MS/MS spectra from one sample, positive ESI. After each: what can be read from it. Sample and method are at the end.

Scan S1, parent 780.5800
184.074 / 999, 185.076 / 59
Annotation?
Ion formula probably C43H84NNaO7P+. This ion alone may not settle the call. RT = 8.1 min

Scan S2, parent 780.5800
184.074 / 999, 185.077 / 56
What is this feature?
Ion formula probably C43H84NNaO7P+. This ion alone may not settle the call. RT = 7.8 min

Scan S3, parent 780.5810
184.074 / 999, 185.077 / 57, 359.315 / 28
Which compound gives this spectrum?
Ion formula probably C43H84NNaO7P+. This ion alone may not settle the call. RT = 8.2 min

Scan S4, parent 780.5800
184.074 / 999, 185.076 / 60, 359.317 / 40 = C21H43O4+, 341.305 / 22
Identity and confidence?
Ion formula probably C43H84NNaO7P+. This ion alone may not settle the call. RT = 8.2 min

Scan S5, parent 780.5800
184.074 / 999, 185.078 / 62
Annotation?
Ion formula probably C43H84NNaO7P+. This ion alone may not settle the call. RT = 8.1 min

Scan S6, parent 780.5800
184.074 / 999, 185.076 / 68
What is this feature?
Ion formula probably C43H84NNaO7P+. This ion alone may not settle the call. RT = 8.1 min

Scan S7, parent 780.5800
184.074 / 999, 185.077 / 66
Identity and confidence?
Ion formula probably C43H84NNaO7P+. This ion alone may not settle the call. RT = 8.5 min

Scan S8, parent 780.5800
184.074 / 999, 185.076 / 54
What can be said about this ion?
Ion formula probably C43H84NNaO7P+. This ion alone may not settle the call. RT = 8.6 min

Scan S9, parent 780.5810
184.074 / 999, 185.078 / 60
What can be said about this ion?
Ion formula probably C43H84NNaO7P+. This ion alone may not settle the call. RT = 8.3 min

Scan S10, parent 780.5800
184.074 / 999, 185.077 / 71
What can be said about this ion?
Ion formula probably C43H84NNaO7P+. This ion alone may not settle the call. RT = 7.9 min

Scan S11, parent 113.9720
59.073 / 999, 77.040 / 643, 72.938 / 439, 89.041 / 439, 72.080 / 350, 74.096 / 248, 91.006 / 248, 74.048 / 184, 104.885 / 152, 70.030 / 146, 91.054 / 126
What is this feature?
Reads as inorganic or metal-containing ion. A better scan would help confirm this. RT = 4.3 min

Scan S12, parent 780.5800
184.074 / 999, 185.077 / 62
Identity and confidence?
Ion formula probably C43H84NNaO7P+. This ion alone may not settle the call. RT = 8.6 min

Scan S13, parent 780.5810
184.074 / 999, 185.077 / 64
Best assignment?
Ion formula probably C43H84NNaO7P+. This ion alone may not settle the call. RT = 8.4 min

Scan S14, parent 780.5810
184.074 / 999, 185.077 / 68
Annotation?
Ion formula probably C43H84NNaO7P+. This ion alone may not settle the call. RT = 8.5 min

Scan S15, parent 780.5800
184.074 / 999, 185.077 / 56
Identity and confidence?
Ion formula probably C43H84NNaO7P+. This ion alone may not settle the call. RT = 7.9 min

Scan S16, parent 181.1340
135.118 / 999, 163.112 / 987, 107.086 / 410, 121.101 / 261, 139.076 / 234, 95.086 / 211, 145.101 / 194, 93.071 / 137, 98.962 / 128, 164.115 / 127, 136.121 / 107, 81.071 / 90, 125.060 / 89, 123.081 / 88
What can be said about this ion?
Ion formula probably C10H17N2O+. This ion alone may not settle the call. RT = 5.2 min

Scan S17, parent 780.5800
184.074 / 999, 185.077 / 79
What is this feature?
Ion formula probably C43H84NNaO7P+. This ion alone may not settle the call. RT = 7.9 min

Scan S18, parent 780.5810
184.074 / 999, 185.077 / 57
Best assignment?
Ion formula probably C43H84NNaO7P+. This ion alone may not settle the call. RT = 8.4 min

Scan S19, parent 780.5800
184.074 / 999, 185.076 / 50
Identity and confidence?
Ion formula probably C43H84NNaO7P+. This ion alone may not settle the call. RT = 7.9 min

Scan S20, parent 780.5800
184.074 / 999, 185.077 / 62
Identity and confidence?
Ion formula probably C43H84NNaO7P+. This ion alone may not settle the call. RT = 8.0 min

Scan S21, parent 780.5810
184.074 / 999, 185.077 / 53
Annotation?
Ion formula probably C43H84NNaO7P+. This ion alone may not settle the call. RT = 8.4 min

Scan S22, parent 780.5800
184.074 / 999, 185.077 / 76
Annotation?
Ion formula probably C43H84NNaO7P+. This ion alone may not settle the call. RT = 8.2 min

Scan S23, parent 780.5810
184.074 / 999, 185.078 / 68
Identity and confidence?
Ion formula probably C43H84NNaO7P+. This ion alone may not settle the call. RT = 8.2 min

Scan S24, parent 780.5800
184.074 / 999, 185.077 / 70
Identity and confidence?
Ion formula probably C43H84NNaO7P+. This ion alone may not settle the call. RT = 8.3 min

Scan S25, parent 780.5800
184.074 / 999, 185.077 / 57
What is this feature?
Ion formula probably C43H84NNaO7P+. This ion alone may not settle the call. RT = 8.0 min

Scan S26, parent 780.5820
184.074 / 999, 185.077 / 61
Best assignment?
Ion formula probably C43H84NNaO7P+. This ion alone may not settle the call. RT = 8.5 min

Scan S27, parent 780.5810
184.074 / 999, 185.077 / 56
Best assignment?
Ion formula probably C43H84NNaO7P+. This ion alone may not settle the call. RT = 8.0 min

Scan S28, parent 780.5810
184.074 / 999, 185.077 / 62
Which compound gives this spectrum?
Ion formula probably C43H84NNaO7P+. This ion alone may not settle the call. RT = 8.3 min

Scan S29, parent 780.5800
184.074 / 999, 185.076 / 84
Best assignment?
Ion formula probably C43H84NNaO7P+. This ion alone may not settle the call. RT = 7.8 min

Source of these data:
Organism or sample type: Camellia sinensis
Study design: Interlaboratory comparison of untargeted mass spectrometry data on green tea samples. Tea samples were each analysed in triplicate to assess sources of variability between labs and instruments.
Material: green tea
Project: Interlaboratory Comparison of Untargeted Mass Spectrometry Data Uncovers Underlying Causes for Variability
Keywords: natural products, green tea, comparison
